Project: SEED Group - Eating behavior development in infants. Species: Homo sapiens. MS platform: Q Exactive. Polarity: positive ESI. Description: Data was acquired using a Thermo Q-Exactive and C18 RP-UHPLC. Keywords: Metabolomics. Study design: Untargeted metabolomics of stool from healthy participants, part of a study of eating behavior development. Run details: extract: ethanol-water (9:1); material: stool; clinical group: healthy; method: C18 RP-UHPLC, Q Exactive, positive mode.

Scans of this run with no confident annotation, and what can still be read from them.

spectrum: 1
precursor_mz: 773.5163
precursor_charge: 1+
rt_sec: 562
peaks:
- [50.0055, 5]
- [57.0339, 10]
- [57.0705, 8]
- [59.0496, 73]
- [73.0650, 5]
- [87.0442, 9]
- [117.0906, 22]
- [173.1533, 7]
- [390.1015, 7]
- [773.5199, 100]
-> C40H78KO11+; most likely C40H78O11 as [M+K]+. No structure assigned. Class: Glycerolipids. Another ion of the same compound would help confirm this. Estimated probability 0.86.
Peaks:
- 57.0339 C3H5O+
- 57.0705 C4H9+
- 59.0496 C3H7O+
- 73.0650 C4H9O+
- 87.0442 C4H7O2+
- 117.0906 C6H13O2+
- 173.1533 C10H21O2+
- 773.5199 C40H78KO11+ (precursor)

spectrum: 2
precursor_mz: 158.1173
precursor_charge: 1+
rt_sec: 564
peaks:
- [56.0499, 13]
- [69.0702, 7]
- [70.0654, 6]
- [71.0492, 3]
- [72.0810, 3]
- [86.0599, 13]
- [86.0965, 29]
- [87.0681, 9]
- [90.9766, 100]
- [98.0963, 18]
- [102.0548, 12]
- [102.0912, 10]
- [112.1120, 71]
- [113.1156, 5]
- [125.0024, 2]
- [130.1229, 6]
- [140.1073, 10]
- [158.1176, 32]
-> C8H16NO2+; most likely C8H15NO2 as [M+H]+. No structure assigned. Estimated probability 0.87.
Peaks:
- 56.0499 C3H6N+
- 69.0702 C5H9+ (loss of C3H7NO2)
- 70.0654 C4H8N+ (loss of C4H8O2)
- 86.0599 C4H8NO+ (loss of C4H8O)
- 86.0965 C5H12N+ (loss of C3H4O2)
- 98.0963 C6H12N+ (loss of C2H4O2)
- 102.0548 C4H8NO2+ (loss of C4H8)
- 102.0912 C5H12NO+ (loss of C3H4O)
- 112.1120 C7H14N+ (loss of CH2O2)
- 130.1229 C7H16NO+ (loss of CO)
- 140.1073 C8H14NO+ (loss of H2O)
- 158.1176 C8H16NO2+ (precursor)

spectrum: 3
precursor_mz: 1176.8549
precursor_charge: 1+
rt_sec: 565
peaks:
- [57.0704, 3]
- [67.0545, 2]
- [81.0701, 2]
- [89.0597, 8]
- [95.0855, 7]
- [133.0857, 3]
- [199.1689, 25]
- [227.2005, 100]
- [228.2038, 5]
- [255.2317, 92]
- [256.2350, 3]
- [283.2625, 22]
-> Low-mass fragments fit 95.0855 C7H11+, 89.0597 C4H9O2+. No confident formula. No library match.

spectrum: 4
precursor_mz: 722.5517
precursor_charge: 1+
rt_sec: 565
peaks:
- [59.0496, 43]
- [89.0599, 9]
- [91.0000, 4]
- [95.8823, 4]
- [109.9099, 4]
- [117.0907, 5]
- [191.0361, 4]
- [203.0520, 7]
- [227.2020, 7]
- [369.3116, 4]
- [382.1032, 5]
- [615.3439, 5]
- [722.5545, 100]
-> Likely the lipid HexCer 34:1;O2 (C40H77NO8, [M+Na]+). Another ion of the same compound would help confirm this. Estimated probability 0.75.
Peaks:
- 59.0496 C3H7O+
- 117.0907 C6H13O2+
- 203.0520 C6H12NaO6+
- 369.3116 C24H42NaO+
- 722.5545 C40H77NNaO8+ (precursor)

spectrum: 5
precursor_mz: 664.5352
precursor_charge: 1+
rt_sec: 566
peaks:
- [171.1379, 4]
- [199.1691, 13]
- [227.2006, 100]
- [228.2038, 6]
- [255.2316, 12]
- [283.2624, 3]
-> [M+NH4]+ of C36H70O9; a weak lead is CCCCCCCCCCCCCCCC(=O)OCCOCCOCCOCCOCCOCCOC(=O)CCCCCCC or something close to it. Estimated probability 0.52.
Peaks:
- 199.1691 C12H23O2+
- 227.2006 C14H27O2+
- 255.2316 C16H31O2+
Ranked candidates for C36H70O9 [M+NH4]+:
- CCCCCCCCCCCCCCCC(=O)OCCOCCOCCOCCOCCOCCOC(=O)CCCCCCC (29%)
- CCCCCCCCCCCC(=O)OCCOCCOCCOCCOCCOCCOC(=O)CCCCCCCCCCC (28%)
- CCCCCCCCCCCCCC(=O)OCCOCCOCCOCCOCCOCCOC(=O)CCCCCCCCC (in silico) (4%)
- none of these (39%)

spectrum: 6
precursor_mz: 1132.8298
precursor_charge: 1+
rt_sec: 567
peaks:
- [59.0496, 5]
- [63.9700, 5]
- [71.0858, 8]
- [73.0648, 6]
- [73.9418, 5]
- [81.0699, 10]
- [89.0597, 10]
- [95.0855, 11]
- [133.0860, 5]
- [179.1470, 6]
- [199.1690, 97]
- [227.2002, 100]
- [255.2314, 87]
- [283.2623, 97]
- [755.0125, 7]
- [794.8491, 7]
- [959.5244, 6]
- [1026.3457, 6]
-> Best ion formula, uncertain: C58H118NO19+. Estimated probability 0.54.
Peaks:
- 59.0496 C3H7O+
- 71.0858 C5H11+
- 73.0648 C4H9O+
- 81.0699 C6H9+
- 89.0597 C4H9O2+
- 95.0855 C7H11+
- 199.1690 C12H23O2+
- 227.2002 C14H27O2+
- 255.2314 C16H31O2+
- 283.2623 C18H35O2+
Ranked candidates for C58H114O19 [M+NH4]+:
- CCCCCCCCCCCCCC(=O)OCCOCCOCCOCCOCCOCCOCCOCCOCCOCCOCCOCCOCCOCCOCCOCCOC(=O)CCCCCCCCCCC (in silico) (16%)
- none of these (84%)

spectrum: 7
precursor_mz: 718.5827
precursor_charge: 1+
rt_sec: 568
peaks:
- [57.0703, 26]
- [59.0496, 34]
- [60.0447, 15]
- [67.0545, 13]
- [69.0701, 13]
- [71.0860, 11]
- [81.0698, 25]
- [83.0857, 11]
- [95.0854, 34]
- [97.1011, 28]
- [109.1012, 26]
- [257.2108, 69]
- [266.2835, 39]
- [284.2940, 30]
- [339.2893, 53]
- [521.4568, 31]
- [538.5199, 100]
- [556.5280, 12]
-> Likely the lipid HexCer 34:0;O3 (C40H79NO9, [M+H]+). Estimated probability 0.82.
Peaks:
- 57.0703 C4H9+
- 59.0496 C3H7O+
- 60.0447 C2H6NO+
- 67.0545 C5H7+
- 69.0701 C5H9+
- 71.0860 C5H11+
- 81.0698 C6H9+
- 83.0857 C6H11+
- 95.0854 C7H11+
- 97.1011 C7H13+
- 109.1012 C8H13+
- 257.2108 C15H29O3+
- 266.2835 C18H36N+
- 284.2940 C18H38NO+
- 339.2893 C21H39O3+
- 538.5199 C34H68NO3+
- 556.5280 C34H70NO4+

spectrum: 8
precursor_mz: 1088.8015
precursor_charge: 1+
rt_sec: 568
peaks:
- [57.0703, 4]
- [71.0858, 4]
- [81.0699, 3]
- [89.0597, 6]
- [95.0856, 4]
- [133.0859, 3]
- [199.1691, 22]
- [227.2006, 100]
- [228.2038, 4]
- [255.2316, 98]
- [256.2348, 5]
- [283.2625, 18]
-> Best ion formula, uncertain: C56H114NO18+. Estimated probability 0.58.
Peaks:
- 57.0703 C4H9+
- 89.0597 C4H9O2+
- 95.0856 C7H11+
- 199.1691 C12H23O2+
- 227.2006 C14H27O2+
- 255.2316 C16H31O2+
- 283.2625 C18H35O2+
Ranked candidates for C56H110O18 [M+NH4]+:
- CCCCCCCCCCCCCC(=O)OCCOCCOCCOCCOCCOCCOCCOCCOCCOCCOCCOCCOCCOCCOCCOC(=O)CCCCCCCCCCC (in silico) (18%)
- none of these (82%)
